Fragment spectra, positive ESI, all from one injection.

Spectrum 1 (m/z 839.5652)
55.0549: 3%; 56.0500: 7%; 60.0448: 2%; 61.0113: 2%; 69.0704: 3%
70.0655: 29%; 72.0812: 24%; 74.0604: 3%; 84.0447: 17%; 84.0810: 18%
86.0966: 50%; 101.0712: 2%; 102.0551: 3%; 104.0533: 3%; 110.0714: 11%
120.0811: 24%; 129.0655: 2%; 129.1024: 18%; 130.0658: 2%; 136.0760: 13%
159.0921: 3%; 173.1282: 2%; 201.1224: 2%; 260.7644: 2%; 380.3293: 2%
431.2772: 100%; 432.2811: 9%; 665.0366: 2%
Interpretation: Low-mass fragments fit 136.0760 C8H10NO+, 129.1024 C6H13N2O+, 120.0811 C8H10N+, 110.0714 C5H8N3+, 86.0966 C5H12N+, 84.0810 C5H10N+, 84.0447 C4H6NO+, 72.0812 C4H10N+, 70.0655 C4H8N+, 56.0500 C3H6N+. Often a marker: 120.0811 (phenylalanine immonium), 86.0966 (leucine or isoleucine immonium), 84.0810 (lysine or pipecolate immonium); isomers are possible. Observed at 297 s.

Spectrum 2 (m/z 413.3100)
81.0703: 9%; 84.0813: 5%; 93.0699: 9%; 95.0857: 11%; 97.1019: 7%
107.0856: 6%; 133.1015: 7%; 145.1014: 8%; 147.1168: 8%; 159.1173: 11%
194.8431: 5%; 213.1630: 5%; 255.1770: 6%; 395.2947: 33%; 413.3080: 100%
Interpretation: Low-mass fragments fit 159.1173 C12H15+, 147.1168 C11H15+, 145.1014 C11H13+, 133.1015 C10H13+, 107.0856 C8H11+, 97.1019 C7H13+, 95.0857 C7H11+, 93.0699 C7H9+, 84.0813 C5H10N+, 81.0703 C6H9+. Observed at 297 s.

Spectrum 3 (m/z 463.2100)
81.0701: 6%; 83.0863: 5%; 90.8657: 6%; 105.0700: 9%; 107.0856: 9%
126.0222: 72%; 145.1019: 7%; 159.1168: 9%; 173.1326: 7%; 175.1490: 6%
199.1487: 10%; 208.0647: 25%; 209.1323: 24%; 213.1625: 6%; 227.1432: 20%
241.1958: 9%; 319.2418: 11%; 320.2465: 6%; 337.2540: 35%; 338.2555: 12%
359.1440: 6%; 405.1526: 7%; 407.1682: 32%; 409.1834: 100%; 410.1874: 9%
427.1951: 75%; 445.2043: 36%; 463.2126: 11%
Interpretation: Low-mass fragments fit 173.1326 C13H17+, 159.1168 C12H15+, 145.1019 C11H13+, 107.0856 C8H11+, 105.0700 C8H9+, 81.0701 C6H9+. Observed at 295 s.

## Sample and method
Sample origin: Mus musculus
Mass spectrometer: Q Exactive
Study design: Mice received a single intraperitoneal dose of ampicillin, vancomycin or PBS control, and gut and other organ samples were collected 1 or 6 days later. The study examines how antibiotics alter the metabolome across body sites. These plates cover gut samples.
Extract: methanol-water (1:1)
Method: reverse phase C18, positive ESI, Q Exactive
Title: ABX 3D Mouse Plates 1-16
MassIVE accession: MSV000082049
